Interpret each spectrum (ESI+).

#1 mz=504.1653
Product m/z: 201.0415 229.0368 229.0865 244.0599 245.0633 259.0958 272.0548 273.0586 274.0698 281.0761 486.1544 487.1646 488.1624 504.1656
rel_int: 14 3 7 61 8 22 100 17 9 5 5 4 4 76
Candidate ion formulas, none certain: C25H30NO8S+ (88% of fragment height). Retention 5.5 min.

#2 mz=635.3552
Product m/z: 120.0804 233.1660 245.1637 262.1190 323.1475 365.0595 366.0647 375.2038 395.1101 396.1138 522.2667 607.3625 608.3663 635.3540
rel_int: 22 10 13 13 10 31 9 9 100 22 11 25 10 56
annotation: [C8H10N+] - [C15H21N2O+] - - [C16H9N6O5+] - [C24H27N2O2+] [C18H15N6O5+] - [C28H36N5O5+] - - [C34H47N6O6+ precursor]
Best ion formula, uncertain: C34H47N6O6+. (p = 0.58). Retention 5.7 min.
Possible structures for C34H46N6O6 [M+H]+ (probability): CC(C)CC1NC(=O)CNC(=O)C(CC(C)C)NC(=O)C(Cc2ccccc2)NC(=O)CNC(=O)C(Cc2ccccc2)NC1=O 33% | something else 67%

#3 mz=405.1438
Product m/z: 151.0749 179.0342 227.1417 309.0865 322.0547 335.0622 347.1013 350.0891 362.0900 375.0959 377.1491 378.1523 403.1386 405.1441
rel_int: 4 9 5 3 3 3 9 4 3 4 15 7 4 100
annotation: [C9H11O2+] [C9H7O4+] - [C17H13N2O4+ loss of C6H8O] [C17H10N2O5+•] [C18H11N2O5+ loss of C5H10] [C20H15N2O4+ loss of C3H6O] [C19H14N2O5+•] [C20H14N2O5+•] [C21H15N2O5+ loss of C2H6] [C22H21N2O4+ loss of CO] - - [C23H21N2O5+ precursor]
Best ion formula, uncertain: C23H21N2O5+. (p = 0.57). Retention 6.4 min.

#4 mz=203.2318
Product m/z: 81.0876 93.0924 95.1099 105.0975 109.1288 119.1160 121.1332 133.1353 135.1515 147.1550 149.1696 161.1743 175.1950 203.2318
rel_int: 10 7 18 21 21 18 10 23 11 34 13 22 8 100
Unknown. Retention 7.3 min.

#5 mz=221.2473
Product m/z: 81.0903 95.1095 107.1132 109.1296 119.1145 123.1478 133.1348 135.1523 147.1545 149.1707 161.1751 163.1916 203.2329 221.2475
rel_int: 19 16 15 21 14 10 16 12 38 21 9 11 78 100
Not annotated. Retention 7.3 min.

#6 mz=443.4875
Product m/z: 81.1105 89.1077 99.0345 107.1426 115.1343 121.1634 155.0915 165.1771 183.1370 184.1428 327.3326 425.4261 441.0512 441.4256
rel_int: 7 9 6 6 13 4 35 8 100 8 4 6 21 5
Small ions: 155.0915 C6H11N4O+, 89.1077 C4H13N2+. Retention 7.4 min.

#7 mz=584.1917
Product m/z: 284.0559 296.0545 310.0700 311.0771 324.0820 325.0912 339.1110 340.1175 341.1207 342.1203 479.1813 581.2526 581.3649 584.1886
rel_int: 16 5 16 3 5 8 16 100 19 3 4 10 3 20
annotation: [C15H10NO5+] [C16H10NO5+] [C17H12NO5+] - - [C15H17O8+] - [C19H18NO5+] - - - - - [C33H30NO9+ precursor]
[M+H]+ of C33H29NO9; a weak lead is Cn1c2c(OC3c4c(ccc5ccc(=O)oc45)OC(C)(C)C3O)c(O)ccc2c(=O)c2c(O)cc3c(c21)C=CC(C)(C)O3 or something close to it. Likely class: Quinolines and derivatives. (p = 0.52). Retention 7.7 min.
Possible structures for C33H29NO9 [M+H]+ (probability): Cn1c2c(OC3c4c(ccc5ccc(=O)oc45)OC(C)(C)C3O)c(O)ccc2c(=O)c2c(O)cc3c(c21)C=CC(C)(C)O3 41% | something else 59%

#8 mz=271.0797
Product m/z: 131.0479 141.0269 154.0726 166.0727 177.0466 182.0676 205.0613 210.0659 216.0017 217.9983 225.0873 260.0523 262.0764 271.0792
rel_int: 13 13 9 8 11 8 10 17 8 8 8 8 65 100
Unassigned. Retention 7.7 min.

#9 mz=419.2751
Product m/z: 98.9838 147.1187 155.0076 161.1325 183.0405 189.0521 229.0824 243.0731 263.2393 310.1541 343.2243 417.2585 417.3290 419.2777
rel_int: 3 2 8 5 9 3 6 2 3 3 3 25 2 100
Best ion formula, uncertain: C23H40NaO5+. Another ion of the same compound would help confirm this. Retention 8.2 min.

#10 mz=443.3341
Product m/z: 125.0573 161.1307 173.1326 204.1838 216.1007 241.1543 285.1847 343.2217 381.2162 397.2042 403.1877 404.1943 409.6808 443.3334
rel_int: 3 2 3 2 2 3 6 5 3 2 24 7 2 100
Small ions: 173.1326 C13H17+. Retention 8.5 min.

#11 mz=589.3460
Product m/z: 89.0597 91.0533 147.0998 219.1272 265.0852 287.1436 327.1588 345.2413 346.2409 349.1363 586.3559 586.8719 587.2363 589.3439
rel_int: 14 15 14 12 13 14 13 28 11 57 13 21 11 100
Small ions: 91.0533 C7H7+, 89.0597 C4H9O2+. Commonly read as 91.0533 (benzyl or tropylium), 89.0597 (polyethylene glycol unit), though other structures fit. Retention 9.0 min.

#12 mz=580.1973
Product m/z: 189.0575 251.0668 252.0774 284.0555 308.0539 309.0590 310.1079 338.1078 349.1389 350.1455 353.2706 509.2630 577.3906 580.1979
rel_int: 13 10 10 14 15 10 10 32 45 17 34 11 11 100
Best ion formula, uncertain: C34H30NO8+. This scan alone may not settle the call. Retention 9.1 min.

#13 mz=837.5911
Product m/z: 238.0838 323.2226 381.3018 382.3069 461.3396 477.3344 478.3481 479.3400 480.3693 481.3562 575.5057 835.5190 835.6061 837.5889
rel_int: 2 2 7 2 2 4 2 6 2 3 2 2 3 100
Not annotated. Retention 10.3 min.

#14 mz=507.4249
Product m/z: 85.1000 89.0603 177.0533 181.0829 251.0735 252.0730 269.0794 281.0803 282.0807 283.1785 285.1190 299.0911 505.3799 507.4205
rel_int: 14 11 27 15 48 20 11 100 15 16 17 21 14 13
Small ions: 89.0603 C4H9O2+, 85.1000 C6H13+. Retention 10.5 min.

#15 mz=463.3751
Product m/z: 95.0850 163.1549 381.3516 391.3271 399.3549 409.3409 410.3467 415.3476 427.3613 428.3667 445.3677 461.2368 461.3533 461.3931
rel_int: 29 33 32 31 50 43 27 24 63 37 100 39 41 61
Neutral losses: 3 H2O to 409.3409. Small ions: 163.1549 C6H19N4O+, 95.0850 C7H11+. Retention 10.7 min.

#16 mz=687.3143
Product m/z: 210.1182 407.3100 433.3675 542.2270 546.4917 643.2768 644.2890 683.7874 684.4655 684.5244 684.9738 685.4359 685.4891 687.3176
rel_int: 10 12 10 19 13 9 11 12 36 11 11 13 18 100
No confident match or formula. Retention 11.7 min.

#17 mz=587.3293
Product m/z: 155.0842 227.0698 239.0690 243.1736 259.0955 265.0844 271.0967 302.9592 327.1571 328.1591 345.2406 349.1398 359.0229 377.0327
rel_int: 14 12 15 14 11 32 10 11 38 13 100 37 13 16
annotation: [C12H11+] [C14H11O3+] [C15H11O3+] [C17H23O+] [C15H15O4+] [C17H13O3+] [C16H15O4+] - - - - - - -
Likely formula C35H48O6 ([M+Na]+, ion C35H48NaO6+). This scan alone may not settle the call. (p = 0.71). Retention 15.0 min.

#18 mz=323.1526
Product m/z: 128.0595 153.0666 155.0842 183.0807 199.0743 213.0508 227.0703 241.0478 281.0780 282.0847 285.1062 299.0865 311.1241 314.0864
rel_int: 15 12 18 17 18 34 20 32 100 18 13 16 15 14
Small ions: 155.0842 C12H11+. Retention 15.0 min.

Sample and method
Source: Citrus sinensis
Acquired on: maXis 4G
Study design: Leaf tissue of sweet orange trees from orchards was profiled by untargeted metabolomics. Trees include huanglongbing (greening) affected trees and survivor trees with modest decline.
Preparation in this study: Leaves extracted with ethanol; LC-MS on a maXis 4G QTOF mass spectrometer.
Method: maXis 4G LC-MS
Extract: ethanol
Material: leaf
Study: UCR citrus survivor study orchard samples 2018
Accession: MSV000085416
